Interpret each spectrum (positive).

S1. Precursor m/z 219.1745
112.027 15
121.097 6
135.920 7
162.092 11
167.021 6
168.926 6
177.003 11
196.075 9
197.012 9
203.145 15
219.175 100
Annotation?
Tentative composition C15H23O+. A better scan would help confirm this. Retention 292 s.

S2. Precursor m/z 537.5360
80.955 4
126.092 4 C7H12NO+
158.908 4
176.996 5
182.915 5
184.891 7
199.059 5
203.050 4
229.998 5
231.088 4
232.053 3
239.095 3
254.250 4
281.294 25 C18H37N2+
282.280 100 C18H36NO+
282.319 3
283.284 27
284.276 4
299.307 26
300.312 9
310.312 4
413.120 4
423.826 4
458.902 4
505.861 4
514.037 4
521.260 4
537.538 32 C34H69N2O2+ (precursor)
What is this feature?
Likely formula C34H68N2O2 ([M+H]+, ion C34H69N2O2+). A better scan would help confirm this. (p = 0.74). Retention 424 s.
Chance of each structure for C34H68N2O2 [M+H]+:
- 0.21 N-[2-(hexadecanoylamino)ethyl]hexadecanamide, CCCCCCCCCCCCCCCC(=O)NCCNC(=O)CCCCCCCCCCCCCCC
- 0.04 2-hexyl-N-[2-(2-hexyldecanoylamino)ethyl]decanamide, CCCCCCCCC(CCCCCC)C(=O)NCCNC(=O)C(CCCCCC)CCCCCCCC
- 0.75 none of these

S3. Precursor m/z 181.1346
94.975 6
98.080 12
121.052 9 C7H7NO+•
153.139 56 C9H17N2+ (loss of CO)
154.144 11
181.134 100 C10H17N2O+ (precursor)
Identity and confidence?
The ion is C10H17N2O+. A better scan would help confirm this. (p = 0.92). Retention 460 s.
Chance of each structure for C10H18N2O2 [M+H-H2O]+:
- 0.23 2-(3-cyanopropylamino)-4-methylpentanoic acid, CC(C)CC(NCCCC#N)C(=O)O
- 0.77 none of these

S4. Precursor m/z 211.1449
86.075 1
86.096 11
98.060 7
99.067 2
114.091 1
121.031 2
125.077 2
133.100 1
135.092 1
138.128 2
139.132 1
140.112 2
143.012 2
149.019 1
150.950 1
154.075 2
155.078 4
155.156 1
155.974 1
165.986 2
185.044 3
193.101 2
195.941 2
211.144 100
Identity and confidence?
Likely formula C11H18N2O2 ([M+H]+, ion C11H19N2O2+). Retention 373 s.

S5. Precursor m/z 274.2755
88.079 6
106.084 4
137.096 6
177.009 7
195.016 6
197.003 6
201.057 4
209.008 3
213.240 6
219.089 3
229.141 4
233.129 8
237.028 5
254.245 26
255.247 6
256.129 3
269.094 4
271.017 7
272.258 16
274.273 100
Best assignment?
Tentative composition C16H36NO2+. Retention 209 s.

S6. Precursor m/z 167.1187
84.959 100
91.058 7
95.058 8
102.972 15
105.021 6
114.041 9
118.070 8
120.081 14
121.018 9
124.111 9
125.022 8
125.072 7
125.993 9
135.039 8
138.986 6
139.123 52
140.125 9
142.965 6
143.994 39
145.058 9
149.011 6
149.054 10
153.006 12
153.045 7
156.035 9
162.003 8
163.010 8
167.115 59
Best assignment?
Mass differences fit CO to 139.123. Formula: undetermined. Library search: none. Retention 266 s.

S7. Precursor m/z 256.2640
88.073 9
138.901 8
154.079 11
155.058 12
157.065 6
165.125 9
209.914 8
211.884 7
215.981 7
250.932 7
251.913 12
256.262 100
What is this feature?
Tentative composition C16H34NO+. A better scan would help confirm this. Retention 369 s.

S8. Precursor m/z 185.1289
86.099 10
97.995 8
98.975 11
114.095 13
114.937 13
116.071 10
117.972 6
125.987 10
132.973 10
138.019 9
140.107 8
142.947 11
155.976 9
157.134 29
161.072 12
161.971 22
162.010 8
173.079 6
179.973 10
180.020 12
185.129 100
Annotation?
Mass differences fit CO to 157.134, CH3NO to 140.107. Formula: undetermined. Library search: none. Retention 327 s.

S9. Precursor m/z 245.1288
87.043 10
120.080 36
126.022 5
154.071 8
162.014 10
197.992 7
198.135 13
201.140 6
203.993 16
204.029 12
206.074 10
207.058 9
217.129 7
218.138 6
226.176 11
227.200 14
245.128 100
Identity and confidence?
Likely formula C14H16N2O2 ([M+H]+, ion C14H17N2O2+). Retention 245 s.

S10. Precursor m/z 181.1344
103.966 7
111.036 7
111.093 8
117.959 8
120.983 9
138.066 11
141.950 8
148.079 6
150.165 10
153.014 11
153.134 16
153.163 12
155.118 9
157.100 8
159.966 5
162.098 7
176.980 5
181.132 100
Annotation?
Tentative composition C10H17N2O+. A better scan would help confirm this. Retention 263 s.

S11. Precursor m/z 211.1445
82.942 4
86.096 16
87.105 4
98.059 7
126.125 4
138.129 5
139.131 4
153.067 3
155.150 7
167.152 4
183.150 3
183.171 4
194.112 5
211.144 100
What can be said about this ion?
The ion is C11H19N2O2+. Retention 420 s.

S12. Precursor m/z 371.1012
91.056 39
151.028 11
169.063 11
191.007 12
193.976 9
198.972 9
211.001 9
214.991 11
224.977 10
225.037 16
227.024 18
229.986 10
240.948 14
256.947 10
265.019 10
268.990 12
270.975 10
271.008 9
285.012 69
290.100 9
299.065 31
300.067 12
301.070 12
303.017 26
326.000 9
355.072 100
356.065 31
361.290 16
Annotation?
Likely siloxane background ion. A better scan would help confirm this. (p = 0.93). Retention 402 s.

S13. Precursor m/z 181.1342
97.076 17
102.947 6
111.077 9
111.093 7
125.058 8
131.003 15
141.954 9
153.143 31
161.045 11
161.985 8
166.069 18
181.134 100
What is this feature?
Tentative composition C10H17N2O+. This spectrum alone may not be enough to confirm it. Retention 294 s.

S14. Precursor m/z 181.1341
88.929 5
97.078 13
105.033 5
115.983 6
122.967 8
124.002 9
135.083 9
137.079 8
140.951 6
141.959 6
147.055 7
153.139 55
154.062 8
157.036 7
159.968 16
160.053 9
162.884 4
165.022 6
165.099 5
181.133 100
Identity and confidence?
The ion is C10H17N2O+. A better scan would help confirm this. Retention 231 s.

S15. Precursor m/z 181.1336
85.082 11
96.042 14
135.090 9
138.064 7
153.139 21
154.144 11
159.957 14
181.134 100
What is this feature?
Tentative composition C10H17N2O+. Retention 358 s.

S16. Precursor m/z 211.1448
86.097 10 C5H12N+
93.017 2
98.060 6 C5H8NO+
110.061 4
113.059 2 C6H9O2+ (loss of C5H10N2)
114.091 2 C6H12NO+ (loss of C5H7NO)
119.084 2 C9H11+ (loss of C2H8N2O2)
138.127 3 C9H16N+ (loss of C2H3NO2)
140.144 2 C9H18N+ (loss of C2HNO2)
140.947 1
154.066 1
167.144 2
168.141 3
183.147 10 C10H19N2O+ (loss of CO)
185.166 2
186.965 1
189.084 2
190.092 2
194.117 5 C11H16NO2+ (loss of NH3)
197.134 1
203.997 3
206.026 2
211.143 100 C11H19N2O2+ (precursor)
Annotation?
Tentative composition C11H19N2O2+. (p = 0.86). Retention 320 s.
Chance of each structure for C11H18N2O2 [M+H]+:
- 0.10 CCCCC1NC(=O)C2CCCN2C1=O
- 0.10 Cyclo(proline-leucine), CC(C)CC1NC(=O)C2CCCN2C1=O
- 0.80 none of these

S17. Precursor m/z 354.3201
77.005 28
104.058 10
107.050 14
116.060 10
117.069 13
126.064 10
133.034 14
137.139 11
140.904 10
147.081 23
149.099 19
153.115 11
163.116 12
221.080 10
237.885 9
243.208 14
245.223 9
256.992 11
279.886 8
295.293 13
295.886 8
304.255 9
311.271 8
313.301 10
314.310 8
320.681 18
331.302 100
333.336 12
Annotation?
Formula: undetermined. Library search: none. Retention 437 s.

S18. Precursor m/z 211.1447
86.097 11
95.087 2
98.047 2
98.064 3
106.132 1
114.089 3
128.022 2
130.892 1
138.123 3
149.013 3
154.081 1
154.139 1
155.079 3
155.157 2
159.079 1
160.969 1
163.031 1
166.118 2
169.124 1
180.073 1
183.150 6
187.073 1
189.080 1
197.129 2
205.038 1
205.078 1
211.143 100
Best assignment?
The ion is C11H19N2O2+. Retention 280 s.

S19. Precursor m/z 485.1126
80.949 1
157.085 1 C8H13O3+
171.035 1
194.994 1
223.060 2 C9H13F2O2S+
225.053 1
228.031 1
242.943 1
268.997 1
271.980 1
272.104 1
281.058 1
289.106 1
293.049 1
300.053 1
301.072 2
301.980 1
354.017 1
357.066 1
413.021 1
431.098 1
437.993 1
445.761 1
458.109 1
462.921 1
463.029 1
471.512 1
485.113 100 C23H21F3N2NaO3S+ (precursor)
What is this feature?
Tentative composition C23H21F3N2NaO3S+. Another ion of the same compound would help confirm this. (p = 0.73). Retention 356 s.

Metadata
Species named by the depositors: Homo sapiens
Instrument: maXis
Preparation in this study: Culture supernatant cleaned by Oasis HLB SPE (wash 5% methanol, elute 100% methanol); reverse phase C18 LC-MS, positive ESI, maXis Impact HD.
Material: culture supernatant
Setting: anaerobic
Strain: Phascolarctobacterium sp. 3 1 syn4
Method: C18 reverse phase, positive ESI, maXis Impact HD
Extract: SPE, 100% methanol elution
Medium: reinforced clostridial medium
Dataset: HMP cultures full set
